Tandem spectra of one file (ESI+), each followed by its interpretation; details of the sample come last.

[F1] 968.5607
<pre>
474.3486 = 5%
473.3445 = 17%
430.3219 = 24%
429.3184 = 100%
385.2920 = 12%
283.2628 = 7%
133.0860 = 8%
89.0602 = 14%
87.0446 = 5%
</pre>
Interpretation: By mass alone: 133.0860 C6H13O3+, 89.0602 C4H9O2+, 87.0446 C4H7O2+. tR 322 s.

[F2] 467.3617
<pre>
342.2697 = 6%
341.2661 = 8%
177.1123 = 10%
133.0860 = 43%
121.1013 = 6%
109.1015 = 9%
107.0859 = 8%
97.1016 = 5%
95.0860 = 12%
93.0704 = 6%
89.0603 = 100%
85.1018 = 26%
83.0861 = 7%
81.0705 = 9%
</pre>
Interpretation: By mass alone: 133.0860 C6H13O3+, 121.1013 C9H13+, 109.1015 C8H13+, 107.0859 C8H11+, 97.1016 C7H13+, 95.0860 C7H11+, 93.0704 C7H9+, 89.0603 C4H9O2+, 85.1018 C6H13+, 83.0861 C6H11+, 81.0705 C6H9+. Tentative formulas, best first: C23H52N2O5P+ (89% of fragment height). tR 315 s.

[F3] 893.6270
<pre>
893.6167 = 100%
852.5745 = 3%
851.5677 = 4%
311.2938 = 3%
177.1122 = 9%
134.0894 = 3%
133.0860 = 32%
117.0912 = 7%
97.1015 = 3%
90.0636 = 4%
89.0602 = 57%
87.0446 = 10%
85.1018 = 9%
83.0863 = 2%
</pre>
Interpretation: By mass alone: 133.0860 C6H13O3+, 117.0912 C6H13O2+, 89.0602 C4H9O2+, 87.0446 C4H7O2+, 85.1018 C6H13+. tR 344 s.

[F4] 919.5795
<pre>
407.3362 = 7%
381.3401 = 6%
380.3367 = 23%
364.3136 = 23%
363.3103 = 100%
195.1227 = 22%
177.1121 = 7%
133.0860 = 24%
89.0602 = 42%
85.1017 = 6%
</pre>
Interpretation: By mass alone: 133.0860 C6H13O3+, 89.0602 C4H9O2+, 85.1017 C6H13+. tR 319 s.

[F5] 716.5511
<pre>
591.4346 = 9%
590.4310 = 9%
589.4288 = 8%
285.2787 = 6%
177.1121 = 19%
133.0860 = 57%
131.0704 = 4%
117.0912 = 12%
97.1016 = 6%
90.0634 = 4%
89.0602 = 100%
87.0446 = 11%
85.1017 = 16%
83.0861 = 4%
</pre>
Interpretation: Tentatively CCCCCCCCCCCCCCOCCOCCOCCOCCOCCOCCOCCOCCOCCOCCOCCO or a related isomer (C36H74O12, [M+NH4]+). Class: Organooxygen compounds. Estimated probability 0.68. tR 363 s.
Structure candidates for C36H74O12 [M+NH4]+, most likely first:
- CCCCCCCCCCCCCCOCCOCCOCCOCCOCCOCCOCCOCCOCCOCCOCCO (68%)
- none of these (32%)
Fragment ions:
- 285.2787 C18H37O2+
- 177.1121 C8H17O4+
- 133.0860 C6H13O3+
- 131.0704 C6H11O3+
- 117.0912 C6H13O2+
- 97.1016 C7H13+
- 89.0602 C4H9O2+
- 87.0446 C4H7O2+
- 85.1017 C6H13+
- 83.0861 C6H11+

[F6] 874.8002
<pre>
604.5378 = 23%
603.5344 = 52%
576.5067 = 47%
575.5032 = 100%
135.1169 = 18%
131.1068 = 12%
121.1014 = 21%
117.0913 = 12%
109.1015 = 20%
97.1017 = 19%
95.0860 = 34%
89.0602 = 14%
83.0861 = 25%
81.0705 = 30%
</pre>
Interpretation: By mass alone: 135.1169 C10H15+, 131.1068 C7H15O2+, 121.1014 C9H13+, 117.0913 C6H13O2+, 109.1015 C8H13+, 97.1017 C7H13+, 95.0860 C7H11+, 89.0602 C4H9O2+, 83.0861 C6H11+, 81.0705 C6H9+. tR 372 s.

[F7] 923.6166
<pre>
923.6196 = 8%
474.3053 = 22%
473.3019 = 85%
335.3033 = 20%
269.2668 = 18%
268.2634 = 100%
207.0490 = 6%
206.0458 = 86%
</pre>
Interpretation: Best ion formula, uncertain: C44H92N4NaO10S2+. This ion alone may not settle the call. Estimated probability 0.73. tR 291 s.
Fragment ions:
- 923.6196 C44H92N4NaO10S2+ precursor
- 268.2634 C17H34NO+

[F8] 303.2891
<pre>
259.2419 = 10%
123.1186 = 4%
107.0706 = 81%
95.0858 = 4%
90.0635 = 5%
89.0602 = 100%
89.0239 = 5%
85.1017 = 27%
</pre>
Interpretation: Tentatively 2-(2-tetradecoxyethoxy)ethanol, CCCCCCCCCCCCCCOCCOCCO or a related isomer (C18H38O3, [M+H]+). Estimated probability 0.50. tR 351 s.
Structure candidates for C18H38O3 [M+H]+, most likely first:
- 2-(2-tetradecoxyethoxy)ethanol, CCCCCCCCCCCCCCOCCOCCO (50%)
- none of these (50%)
Fragment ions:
- 107.0706 C4H11O3+
- 95.0858 C7H11+
- 85.1017 C6H13+

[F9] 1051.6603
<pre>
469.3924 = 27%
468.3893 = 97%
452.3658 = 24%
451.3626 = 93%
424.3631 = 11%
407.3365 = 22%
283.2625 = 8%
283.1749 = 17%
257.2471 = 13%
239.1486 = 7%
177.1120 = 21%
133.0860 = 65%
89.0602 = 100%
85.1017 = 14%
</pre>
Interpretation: By mass alone: 133.0860 C6H13O3+, 89.0602 C4H9O2+, 85.1017 C6H13+. tR 322 s.

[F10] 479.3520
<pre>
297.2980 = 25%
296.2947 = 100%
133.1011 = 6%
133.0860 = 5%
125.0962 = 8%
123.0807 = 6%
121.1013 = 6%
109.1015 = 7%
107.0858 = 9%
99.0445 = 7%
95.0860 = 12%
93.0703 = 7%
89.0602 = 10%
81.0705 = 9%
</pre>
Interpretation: Best ion formula, uncertain: C24H51N2O5S+. Estimated probability 0.69. tR 312 s.
Structure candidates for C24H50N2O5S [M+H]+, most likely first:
- CCCCCCCCCCCCCCCC(=O)NCCC[N+](C)(C)CC(O)CS(=O)(=O)[O-] (44%)
- none of these (56%)
Fragment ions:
- 296.2947 C19H38NO+
- 133.1011 C10H13+
- 125.0962 C8H13O+
- 123.0807 C8H11O+
- 121.1013 C9H13+
- 109.1015 C8H13+
- 107.0858 C8H11+
- 99.0445 C5H7O2+
- 95.0860 C7H11+
- 93.0703 C7H9+
- 81.0705 C6H9+

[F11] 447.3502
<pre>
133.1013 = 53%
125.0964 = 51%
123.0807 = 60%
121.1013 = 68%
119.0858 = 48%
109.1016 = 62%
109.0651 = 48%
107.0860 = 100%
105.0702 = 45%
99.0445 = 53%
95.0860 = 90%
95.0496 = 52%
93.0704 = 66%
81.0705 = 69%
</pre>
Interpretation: By mass alone: 133.1013 C10H13+, 125.0964 C8H13O+, 123.0807 C8H11O+, 121.1013 C9H13+, 119.0858 C9H11+, 109.1016 C8H13+, 109.0651 C7H9O+, 107.0860 C8H11+, 105.0702 C8H9+, 99.0445 C5H7O2+, 95.0860 C7H11+, 95.0496 C6H7O+, 93.0704 C7H9+, 81.0705 C6H9+. Tentative formulas, best first: C25H51O4S+ (100% of fragment height). tR 303 s.

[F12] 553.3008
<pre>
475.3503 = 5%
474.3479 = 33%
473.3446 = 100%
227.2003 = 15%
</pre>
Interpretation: Tentatively CCCCCCCCCCCCOCCOCCOCCOCCOCCOCCOS(=O)(=O)O or a related isomer (C24H50O10S, [M+Na]+). Class: Organic sulfuric acids and derivatives. Estimated probability 0.68. tR 323 s.
Structure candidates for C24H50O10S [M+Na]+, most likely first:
- CCCCCCCCCCCCOCCOCCOCCOCCOCCOCCOS(=O)(=O)O (68%)
- none of these (32%)
Fragment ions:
- 473.3446 C24H50NaO7+
- 227.2003 C14H27O2+

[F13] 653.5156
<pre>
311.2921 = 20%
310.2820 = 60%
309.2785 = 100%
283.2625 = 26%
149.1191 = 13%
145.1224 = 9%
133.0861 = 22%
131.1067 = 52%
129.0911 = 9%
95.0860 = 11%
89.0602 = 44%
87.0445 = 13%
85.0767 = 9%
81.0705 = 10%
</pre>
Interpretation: By mass alone: 145.1224 C8H17O2+, 133.0861 C6H13O3+, 131.1067 C7H15O2+, 129.0911 C7H13O2+, 95.0860 C7H11+, 89.0602 C4H9O2+, 87.0445 C4H7O2+, 85.0767 C4H9N2+, 81.0705 C6H9+. tR 354 s.

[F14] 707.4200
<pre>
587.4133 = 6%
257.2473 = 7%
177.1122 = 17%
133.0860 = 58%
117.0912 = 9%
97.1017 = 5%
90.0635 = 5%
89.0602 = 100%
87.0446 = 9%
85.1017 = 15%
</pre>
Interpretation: By mass alone: 133.0860 C6H13O3+, 117.0912 C6H13O2+, 97.1017 C7H13+, 89.0602 C4H9O2+, 87.0446 C4H7O2+, 85.1017 C6H13+. tR 328 s.

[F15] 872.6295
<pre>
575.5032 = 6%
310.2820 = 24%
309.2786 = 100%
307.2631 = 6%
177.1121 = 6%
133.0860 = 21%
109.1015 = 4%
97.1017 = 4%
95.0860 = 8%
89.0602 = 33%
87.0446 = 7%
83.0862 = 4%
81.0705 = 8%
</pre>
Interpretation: Ion C44H90NO15+, likely [M+NH4]+ of C44H86O15; structure open. Estimated probability 0.89. tR 350 s.
Structure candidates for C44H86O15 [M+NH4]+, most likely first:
- CCCCCCCCC=CCCCCCCCC(=O)OCCOCCOCCOCCOCCOCCOCCOCCOCCOCCOCCOCCOCCO (in silico) (20%)
- none of these (80%)
Fragment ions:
- 309.2786 C20H37O2+
- 307.2631 C20H35O2+
- 177.1121 C8H17O4+
- 133.0860 C6H13O3+
- 109.1015 C8H13+
- 97.1017 C7H13+
- 95.0860 C7H11+
- 89.0602 C4H9O2+
- 87.0446 C4H7O2+
- 83.0862 C6H11+
- 81.0705 C6H9+

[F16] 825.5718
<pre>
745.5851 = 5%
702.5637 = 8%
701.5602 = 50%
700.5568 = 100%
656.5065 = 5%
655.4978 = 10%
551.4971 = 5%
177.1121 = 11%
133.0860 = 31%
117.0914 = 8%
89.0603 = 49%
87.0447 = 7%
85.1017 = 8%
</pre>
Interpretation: By mass alone: 133.0860 C6H13O3+, 117.0914 C6H13O2+, 89.0603 C4H9O2+, 87.0447 C4H7O2+, 85.1017 C6H13+. tR 367 s.

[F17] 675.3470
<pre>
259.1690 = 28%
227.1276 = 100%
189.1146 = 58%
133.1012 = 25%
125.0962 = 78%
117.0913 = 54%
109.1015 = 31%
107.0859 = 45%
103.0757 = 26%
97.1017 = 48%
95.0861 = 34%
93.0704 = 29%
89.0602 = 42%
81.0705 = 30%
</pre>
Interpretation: By mass alone: 133.1012 C10H13+, 125.0962 C8H13O+, 117.0913 C6H13O2+, 109.1015 C8H13+, 107.0859 C8H11+, 103.0757 C5H11O2+, 97.1017 C7H13+, 95.0861 C7H11+, 93.0704 C7H9+, 89.0602 C4H9O2+, 81.0705 C6H9+. tR 285 s.

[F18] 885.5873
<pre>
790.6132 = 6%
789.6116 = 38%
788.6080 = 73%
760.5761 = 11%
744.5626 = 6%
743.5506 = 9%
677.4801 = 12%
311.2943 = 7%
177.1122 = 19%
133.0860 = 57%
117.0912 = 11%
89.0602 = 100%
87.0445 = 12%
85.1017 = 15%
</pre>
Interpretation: By mass alone: 133.0860 C6H13O3+, 117.0912 C6H13O2+, 89.0602 C4H9O2+, 87.0445 C4H7O2+, 85.1017 C6H13+. tR 365 s.

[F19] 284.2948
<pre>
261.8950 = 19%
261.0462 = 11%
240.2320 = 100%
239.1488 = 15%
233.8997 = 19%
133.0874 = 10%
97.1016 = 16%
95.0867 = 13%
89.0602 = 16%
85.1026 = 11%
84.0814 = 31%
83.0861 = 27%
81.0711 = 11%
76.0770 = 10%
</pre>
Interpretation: By mass alone: 97.1016 C7H13+, 84.0814 C5H10N+, 83.0861 C6H11+. Tentative formulas, best first: C18H38NO+ (36% of fragment height). tR 371 s.

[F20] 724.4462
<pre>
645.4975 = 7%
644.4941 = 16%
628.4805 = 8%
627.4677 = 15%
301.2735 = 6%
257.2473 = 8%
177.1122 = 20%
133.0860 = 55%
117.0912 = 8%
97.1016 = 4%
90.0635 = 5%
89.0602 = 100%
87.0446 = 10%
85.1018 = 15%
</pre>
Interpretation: By mass alone: 133.0860 C6H13O3+, 117.0912 C6H13O2+, 89.0602 C4H9O2+, 87.0446 C4H7O2+, 85.1018 C6H13+. tR 325 s.

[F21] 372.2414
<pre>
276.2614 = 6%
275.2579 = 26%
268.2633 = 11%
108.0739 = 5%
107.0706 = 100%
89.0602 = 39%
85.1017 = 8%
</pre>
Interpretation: Likely 2-(2-dodecoxyethoxy)ethyl hydrogen sulfate, CCCCCCCCCCCCOCCOCCOS(=O)(=O)O or a close isomer (C16H34O6S, [M+NH4]+). Class: Organic sulfuric acids and derivatives. Estimated probability 0.75. tR 313 s.
Structure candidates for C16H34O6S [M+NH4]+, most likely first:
- 2-(2-dodecoxyethoxy)ethyl hydrogen sulfate, CCCCCCCCCCCCOCCOCCOS(=O)(=O)O (75%)
- none of these (25%)
Fragment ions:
- 275.2579 C16H35O3+
- 107.0706 C4H11O3+
- 89.0602 C4H9O2+
- 85.1017 C6H13+

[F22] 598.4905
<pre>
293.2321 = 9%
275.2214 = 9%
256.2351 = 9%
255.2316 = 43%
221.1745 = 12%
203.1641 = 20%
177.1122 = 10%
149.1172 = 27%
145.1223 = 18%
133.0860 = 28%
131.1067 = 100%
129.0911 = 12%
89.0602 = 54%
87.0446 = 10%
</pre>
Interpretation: Best ion formula, uncertain: C31H68NO9+. A better scan would help confirm this. Estimated probability 0.71. tR 339 s.
Structure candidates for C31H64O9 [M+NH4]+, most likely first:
- CCCCCCCCCCCCCCCOCCOCCOCCOCCOCCOCCOCCOCCO (24%)
- CCCCCCCCCCCCOCCOCCOCCOCCOCCOCCOCCOCCOC(C)C (3%)
- none of these (73%)
Fragment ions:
- 293.2321 C15H33O5+
- 275.2214 C15H31O4+
- 255.2316 C16H31O2+
- 221.1745 C11H25O4+
- 203.1641 C11H23O3+
- 149.1172 C7H17O3+
- 145.1223 C8H17O2+
- 131.1067 C7H15O2+
- 129.0911 C7H13O2+
- 87.0446 C4H7O2+

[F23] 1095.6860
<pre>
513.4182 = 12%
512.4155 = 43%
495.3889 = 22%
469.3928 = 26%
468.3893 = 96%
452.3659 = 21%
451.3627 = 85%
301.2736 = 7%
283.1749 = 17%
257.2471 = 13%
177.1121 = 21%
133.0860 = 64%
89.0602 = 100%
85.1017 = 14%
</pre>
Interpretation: By mass alone: 133.0860 C6H13O3+, 89.0602 C4H9O2+, 85.1017 C6H13+. tR 325 s.

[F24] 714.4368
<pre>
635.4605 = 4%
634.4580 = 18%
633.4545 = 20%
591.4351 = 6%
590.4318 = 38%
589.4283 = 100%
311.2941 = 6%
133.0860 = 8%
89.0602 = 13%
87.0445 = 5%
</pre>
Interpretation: By mass alone: 133.0860 C6H13O3+, 89.0602 C4H9O2+. tR 366 s.

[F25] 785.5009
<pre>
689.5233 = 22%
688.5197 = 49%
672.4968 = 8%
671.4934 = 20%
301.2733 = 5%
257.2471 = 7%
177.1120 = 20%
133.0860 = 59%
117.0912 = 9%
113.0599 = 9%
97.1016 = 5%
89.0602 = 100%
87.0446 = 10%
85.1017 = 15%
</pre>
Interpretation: By mass alone: 133.0860 C6H13O3+, 117.0912 C6H13O2+, 113.0599 C6H9O2+, 89.0602 C4H9O2+, 87.0446 C4H7O2+, 85.1017 C6H13+. tR 328 s.

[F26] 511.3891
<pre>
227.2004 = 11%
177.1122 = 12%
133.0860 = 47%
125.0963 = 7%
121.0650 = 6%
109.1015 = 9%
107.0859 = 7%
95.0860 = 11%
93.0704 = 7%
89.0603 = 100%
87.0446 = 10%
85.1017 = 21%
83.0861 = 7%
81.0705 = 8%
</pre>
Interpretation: By mass alone: 133.0860 C6H13O3+, 125.0963 C8H13O+, 121.0650 C8H9O+, 109.1015 C8H13+, 107.0859 C8H11+, 95.0860 C7H11+, 93.0704 C7H9+, 89.0603 C4H9O2+, 87.0446 C4H7O2+, 85.1017 C6H13+, 83.0861 C6H11+, 81.0705 C6H9+. tR 314 s.

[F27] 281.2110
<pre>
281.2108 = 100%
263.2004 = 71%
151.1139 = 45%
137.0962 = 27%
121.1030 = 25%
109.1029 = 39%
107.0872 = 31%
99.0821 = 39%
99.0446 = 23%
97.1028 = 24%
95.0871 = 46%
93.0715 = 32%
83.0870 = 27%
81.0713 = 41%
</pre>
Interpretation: Ion formula C17H29O3+; adduct and structure open. A better scan would help confirm this. Much of the strong signal is not assigned to this ion. tR 297 s.

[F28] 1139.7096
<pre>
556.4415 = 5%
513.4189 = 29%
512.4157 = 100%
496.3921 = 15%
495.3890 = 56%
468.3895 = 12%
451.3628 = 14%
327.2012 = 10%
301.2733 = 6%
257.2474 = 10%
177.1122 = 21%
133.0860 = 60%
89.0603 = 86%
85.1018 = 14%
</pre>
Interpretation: By mass alone: 133.0860 C6H13O3+, 89.0603 C4H9O2+, 85.1018 C6H13+. tR 325 s.

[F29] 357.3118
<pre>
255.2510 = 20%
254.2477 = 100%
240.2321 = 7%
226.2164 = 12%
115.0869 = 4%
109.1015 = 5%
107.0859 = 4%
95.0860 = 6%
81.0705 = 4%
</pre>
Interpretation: Ion C20H41N2O3+, likely [M+H]+ of C20H40N2O3; structure open. Class: Carboxylic acids and derivatives. Estimated probability 0.73. tR 278 s.
Structure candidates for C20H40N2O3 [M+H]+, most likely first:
- carboxymethyl-dimethyl-[3-(tridecanoylamino)propyl]azanium, CCCCCCCCCCCCC(=O)NCCC[N+](C)(C)CC(=O)[O-] (30%)
- 2,5-diaminopentanoic acid pentadecanoic acid, CCCCCCCCCCCCCCC(=O)NC(CCCN)C(=O)O (22%)
- Lys-C14:0, CCCCCCCCCCCCCC(=O)NC(CCCCN)C(=O)O (3%)
- none of these (45%)
Fragment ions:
- 254.2477 C16H32NO+
- 240.2321 C15H30NO+
- 226.2164 C14H28NO+
- 115.0869 C5H11N2O+
- 109.1015 C8H13+
- 107.0859 C8H11+
- 95.0860 C7H11+
- 81.0705 C6H9+

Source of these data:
Source: Homo sapiens
Mass spectrometer: Q Exactive
Preparation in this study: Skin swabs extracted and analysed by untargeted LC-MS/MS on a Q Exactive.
Material: skin swab
Study: MS Person Group 2
Tags: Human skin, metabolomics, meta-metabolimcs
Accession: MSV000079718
